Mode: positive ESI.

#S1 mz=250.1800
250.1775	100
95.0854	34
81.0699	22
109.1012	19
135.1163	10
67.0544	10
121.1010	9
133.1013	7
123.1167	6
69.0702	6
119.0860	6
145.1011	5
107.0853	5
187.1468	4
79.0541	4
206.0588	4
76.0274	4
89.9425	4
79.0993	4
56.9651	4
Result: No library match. Ranked ion formulas (unconfirmed): C15H24NO2+ (77% of fragment height). If right, neutral C15H23NO2, [M+H]+. Assuming C15H24NO2+: main product ions: 145.1011 C11H13+, 135.1163 C10H15+, 133.1013 C10H13+, 123.1167 C9H15+, 121.1010 C9H13+, 119.0860 C9H11+, 109.1012 C8H13+, 107.0853 C8H11+, 95.0854 C7H11+, 81.0699 C6H9+, 79.0541 C6H7+, 69.0702 C5H9+, 67.0544 C5H7+. tR 4.7 min.

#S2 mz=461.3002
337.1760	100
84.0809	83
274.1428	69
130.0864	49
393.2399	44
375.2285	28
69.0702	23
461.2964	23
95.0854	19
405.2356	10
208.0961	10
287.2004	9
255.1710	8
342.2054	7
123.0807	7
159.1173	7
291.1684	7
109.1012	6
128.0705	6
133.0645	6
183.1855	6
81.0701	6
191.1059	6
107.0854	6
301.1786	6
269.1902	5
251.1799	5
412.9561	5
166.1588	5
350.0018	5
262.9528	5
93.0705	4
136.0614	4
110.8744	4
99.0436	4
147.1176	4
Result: C26H41N2O5+; most likely C26H40N2O5 as [M+H]+. No structure assigned. Confidence 0.87. tR 4.7 min.
Annotated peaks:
461.2964 = C26H41N2O5+ (precursor)
375.2285 = C21H31N2O4+ (loss of C5H10O)
342.2054 = C21H28NO3+ (loss of C5H13NO2)
337.1760 = C17H25N2O5+ (loss of C9H16)
301.1786 = C19H25O3+ (loss of C7H16N2O2)
287.2004 = C19H27O2+ (loss of C7H14N2O3)
274.1428 = C16H20NO3+ (loss of C10H21NO2)
269.1902 = C19H25O+ (loss of C7H16N2O4)
255.1710 = C13H23N2O3+
251.1799 = C19H23+
208.0961 = C11H14NO3+
191.1059 = C12H15O2+
183.1855 = C11H23N2+
166.1588 = C11H20N+
159.1173 = C12H15+
147.1176 = C11H15+
133.0645 = C9H9O+
130.0864 = C6H12NO2+
128.0705 = C6H10NO2+
123.0807 = C8H11O+
109.1012 = C8H13+
107.0854 = C8H11+
99.0436 = C5H7O2+
95.0854 = C7H11+
93.0705 = C7H9+
84.0809 = C5H10N+
81.0701 = C6H9+
69.0702 = C5H9+

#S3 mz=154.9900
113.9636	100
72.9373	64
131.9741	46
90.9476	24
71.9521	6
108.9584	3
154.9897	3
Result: Likely inorganic or metal-containing ion. Confidence 0.80. tR 4.7 min.

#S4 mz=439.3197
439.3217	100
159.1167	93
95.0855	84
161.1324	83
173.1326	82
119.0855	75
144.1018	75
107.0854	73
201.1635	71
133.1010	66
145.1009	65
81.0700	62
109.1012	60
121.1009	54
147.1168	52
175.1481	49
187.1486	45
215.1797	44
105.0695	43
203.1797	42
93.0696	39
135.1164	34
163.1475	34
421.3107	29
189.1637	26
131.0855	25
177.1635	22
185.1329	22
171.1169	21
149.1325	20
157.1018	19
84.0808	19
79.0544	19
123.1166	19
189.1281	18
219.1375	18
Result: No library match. No confident formula. Neutral losses: H2O to 421.3107. Small ions: 173.1326 C13H17+, 171.1169 C13H15+, 163.1475 C12H19+, 161.1324 C12H17+, 159.1167 C12H15+, 149.1325 C11H17+, 147.1168 C11H15+, 145.1009 C11H13+, 144.1018 C7H14NO2+, 135.1164 C10H15+, 133.1010 C10H13+, 131.0855 C10H11+, 123.1166 C9H15+, 121.1009 C9H13+, 119.0855 C9H11+, 109.1012 C8H13+, 107.0854 C8H11+, 105.0695 C8H9+, 95.0855 C7H11+, 93.0696 C7H9+, 84.0808 C5H10N+, 81.0700 C6H9+, 79.0544 C6H7+. Commonly read as 84.0808 (lysine or pipecolate immonium), though other structures fit. tR 4.7 min.

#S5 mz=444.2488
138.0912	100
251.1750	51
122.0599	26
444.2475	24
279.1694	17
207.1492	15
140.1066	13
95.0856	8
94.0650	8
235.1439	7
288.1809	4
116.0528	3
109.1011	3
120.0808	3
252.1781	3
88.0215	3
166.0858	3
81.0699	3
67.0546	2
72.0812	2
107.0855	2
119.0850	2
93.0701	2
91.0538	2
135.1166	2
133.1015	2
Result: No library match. Ranked ion formulas (unconfirmed): C24H34N3O5+ (92% of fragment height). If right, neutral C24H33N3O5, [M+H]+. Assuming C24H34N3O5+: peaks explained: 279.1694 C15H23N2O3+, 251.1750 C14H23N2O2+, 235.1439 C13H19N2O2+, 207.1492 C12H19N2O+, 140.1066 C8H14NO+, 138.0912 C8H12NO+, 122.0599 C7H8NO+, 95.0856 C7H11+, 94.0650 C6H8N+. tR 4.7 min.

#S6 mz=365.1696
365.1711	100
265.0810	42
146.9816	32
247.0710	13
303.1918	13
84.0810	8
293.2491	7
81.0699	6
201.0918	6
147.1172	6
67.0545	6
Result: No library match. No confident formula. Small ions: 147.1172 C11H15+, 84.0810 C5H10N+, 81.0699 C6H9+, 67.0545 C5H7+. Commonly read as 84.0810 (lysine or pipecolate immonium), though other structures fit. tR 4.7 min.

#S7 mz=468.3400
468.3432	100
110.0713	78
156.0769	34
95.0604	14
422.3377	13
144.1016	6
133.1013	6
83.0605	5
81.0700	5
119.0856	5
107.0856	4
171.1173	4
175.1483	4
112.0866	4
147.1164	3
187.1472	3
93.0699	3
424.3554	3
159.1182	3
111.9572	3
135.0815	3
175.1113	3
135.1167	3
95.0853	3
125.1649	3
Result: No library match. No confident formula. Small ions: 171.1173 C13H15+, 156.0769 C6H10N3O2+, 144.1016 C7H14NO2+, 133.1013 C10H13+, 119.0856 C9H11+, 110.0713 C5H8N3+, 107.0856 C8H11+, 95.0604 C5H7N2+, 83.0605 C4H7N2+, 81.0700 C6H9+. Commonly read as 110.0713 (histidine immonium), though other structures fit. tR 4.7 min.

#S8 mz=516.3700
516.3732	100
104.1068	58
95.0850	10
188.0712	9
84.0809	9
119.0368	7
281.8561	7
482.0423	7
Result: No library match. No confident formula. Small ions: 104.1068 C5H14NO+, 95.0850 C7H11+, 84.0809 C5H10N+. Commonly read as 104.1068 (choline), 84.0809 (lysine or pipecolate immonium), though other structures fit. tR 4.8 min.

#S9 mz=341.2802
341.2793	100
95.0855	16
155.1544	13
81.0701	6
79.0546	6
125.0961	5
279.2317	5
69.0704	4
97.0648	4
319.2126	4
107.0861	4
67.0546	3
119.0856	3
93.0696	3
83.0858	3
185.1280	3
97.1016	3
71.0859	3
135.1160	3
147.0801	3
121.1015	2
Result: Ion formula probably C19H37N2O3+. A better scan would help confirm this. Confidence 0.83. tR 4.8 min.
Annotated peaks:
341.2793 = C19H37N2O3+ (precursor)
279.2317 = C18H31O2+ (loss of CH6N2O)
185.1280 = C9H17N2O2+ (loss of C10H20O)
155.1544 = C9H19N2+ (loss of C10H18O3)
147.0801 = C10H11O+ (loss of C9H26N2O2)
135.1160 = C10H15+
125.0961 = C8H13O+
121.1015 = C9H13+
119.0856 = C9H11+
107.0861 = C8H11+
97.1016 = C7H13+
97.0648 = C6H9O+
95.0855 = C7H11+
93.0696 = C7H9+
83.0858 = C6H11+
81.0701 = C6H9+
79.0546 = C6H7+
71.0859 = C5H11+
69.0704 = C5H9+
67.0546 = C5H7+

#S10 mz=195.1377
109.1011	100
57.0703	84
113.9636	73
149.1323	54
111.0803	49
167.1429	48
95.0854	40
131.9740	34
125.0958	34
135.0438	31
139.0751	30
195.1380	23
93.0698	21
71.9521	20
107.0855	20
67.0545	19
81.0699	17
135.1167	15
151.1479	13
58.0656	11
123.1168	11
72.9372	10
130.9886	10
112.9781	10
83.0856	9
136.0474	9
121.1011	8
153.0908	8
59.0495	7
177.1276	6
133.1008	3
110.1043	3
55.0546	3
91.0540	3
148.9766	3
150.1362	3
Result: C12H19O2+; most likely C12H18O2 as [M+H]+. No structure assigned. Confidence 0.73. tR 4.8 min.
Annotated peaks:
195.1380 = C12H19O2+ (precursor)
177.1276 = C12H17O+ (loss of H2O)
167.1429 = C11H19O+ (loss of CO)
153.0908 = C9H13O2+ (loss of C3H6)
151.1479 = C11H19+ (loss of CO2)
149.1323 = C11H17+ (loss of CH2O2)
139.0751 = C8H11O2+ (loss of C4H8)
135.1167 = C10H15+ (loss of C2H4O2)
125.0958 = C8H13O+ (loss of C4H6O)
123.1168 = C9H15+ (loss of C3H4O2)
121.1011 = C9H13+ (loss of C3H6O2)
111.0803 = C7H11O+ (loss of C5H8O)
109.1011 = C8H13+ (loss of C4H6O2)
107.0855 = C8H11+ (loss of C4H8O2)
95.0854 = C7H11+ (loss of C5H8O2)
93.0698 = C7H9+ (loss of C5H10O2)
83.0856 = C6H11+ (loss of C6H8O2)
81.0699 = C6H9+ (loss of C6H10O2)
67.0545 = C5H7+ (loss of C7H12O2)
59.0495 = C3H7O+ (loss of C9H12O)
57.0703 = C4H9+ (loss of C8H10O2)

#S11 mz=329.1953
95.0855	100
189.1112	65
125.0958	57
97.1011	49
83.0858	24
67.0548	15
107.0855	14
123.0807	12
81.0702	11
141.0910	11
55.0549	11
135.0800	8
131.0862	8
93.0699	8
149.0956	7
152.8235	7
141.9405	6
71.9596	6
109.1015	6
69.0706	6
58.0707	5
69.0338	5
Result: C17H29O6+; most likely C17H28O6 as [M+H]+. No structure assigned. Confidence 0.79. tR 4.8 min.
Annotated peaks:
189.1112 = C9H17O4+ (loss of C8H12O2)
149.0956 = C10H13O+ (loss of C7H16O5)
141.0910 = C8H13O2+ (loss of C9H16O4)
135.0800 = C9H11O+ (loss of C8H18O5)
131.0862 = C10H11+ (loss of C7H18O6)
125.0958 = C8H13O+
123.0807 = C8H11O+
109.1015 = C8H13+
107.0855 = C8H11+
97.1011 = C7H13+
95.0855 = C7H11+
93.0699 = C7H9+
83.0858 = C6H11+
81.0702 = C6H9+
69.0706 = C5H9+
69.0338 = C4H5O+
67.0548 = C5H7+
55.0549 = C4H7+

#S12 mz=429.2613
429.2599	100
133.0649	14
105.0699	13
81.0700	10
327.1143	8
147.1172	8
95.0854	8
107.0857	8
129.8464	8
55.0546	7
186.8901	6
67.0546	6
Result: Ion formula probably C24H38NaO5+. Confidence 0.82. tR 4.8 min.
Annotated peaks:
429.2599 = C24H38NaO5+ (precursor)
147.1172 = C11H15+
133.0649 = C9H9O+
107.0857 = C8H11+
105.0699 = C8H9+
95.0854 = C7H11+
81.0700 = C6H9+
67.0546 = C5H7+
55.0546 = C4H7+

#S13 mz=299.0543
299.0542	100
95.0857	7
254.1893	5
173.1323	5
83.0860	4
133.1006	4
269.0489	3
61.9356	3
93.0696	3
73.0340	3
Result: Composition C16H11O6+; not identified further. A better scan would help confirm this. tR 4.9 min.

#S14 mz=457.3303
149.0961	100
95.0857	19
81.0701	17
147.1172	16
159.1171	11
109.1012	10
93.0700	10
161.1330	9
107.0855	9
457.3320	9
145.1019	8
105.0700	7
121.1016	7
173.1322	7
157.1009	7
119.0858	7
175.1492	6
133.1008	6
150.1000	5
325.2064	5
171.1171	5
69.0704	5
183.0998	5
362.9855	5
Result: Composition C29H45O4+; not identified further. A better scan would help confirm this. Confidence 0.95. tR 4.9 min.
Annotated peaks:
457.3320 = C29H45O4+ (precursor)
173.1322 = C13H17+
171.1171 = C13H15+
161.1330 = C12H17+
159.1171 = C12H15+
157.1009 = C12H13+
149.0961 = C10H13O+
147.1172 = C11H15+
145.1019 = C11H13+
133.1008 = C10H13+
121.1016 = C9H13+
119.0858 = C9H11+
109.1012 = C8H13+
107.0855 = C8H11+
105.0700 = C8H9+
95.0857 = C7H11+
93.0700 = C7H9+
81.0701 = C6H9+
69.0704 = C5H9+
Candidates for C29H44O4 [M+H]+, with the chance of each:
30-Norhederagenin, C=C1CCC2(C(=O)O)CCC3(C)C(=CCC4C5(C)CCC(O)C(C)(CO)C5CCC43C)C2C1 0.11
CC1=C2C3=CCC4C5(C)CC(O)C(O)C(C)C5CCC4(C)C3(C)CCC2(C(=O)O)CCC1C 0.04
something else 0.85

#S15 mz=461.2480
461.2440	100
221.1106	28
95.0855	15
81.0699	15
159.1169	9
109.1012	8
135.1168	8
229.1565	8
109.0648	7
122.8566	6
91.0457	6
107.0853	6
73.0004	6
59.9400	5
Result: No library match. No confident formula. Small ions: 159.1169 C12H15+, 135.1168 C10H15+, 109.1012 C8H13+, 109.0648 C7H9O+, 107.0853 C8H11+, 95.0855 C7H11+, 81.0699 C6H9+. tR 4.9 min.

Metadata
Sample origin: Mus musculus
Mass spectrometer: Q Exactive
Study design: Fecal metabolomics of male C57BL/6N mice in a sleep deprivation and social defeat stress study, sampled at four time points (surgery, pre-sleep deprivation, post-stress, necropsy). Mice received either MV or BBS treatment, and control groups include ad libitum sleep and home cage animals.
This injection: time: surgery; treatment: MV; sleep: sleep deprivation; method: C18 reverse phase, positive mode, Q Exactive; strain: C57BL/6N; extract: methanol-water (1:1); latitude and longitude as deposited: 42.06 N, 87.67 W; material: stool
Dataset: ONR Primary - Stool
Tags: sleep, GNPS, ONR, Stool, Metabolomics
Repository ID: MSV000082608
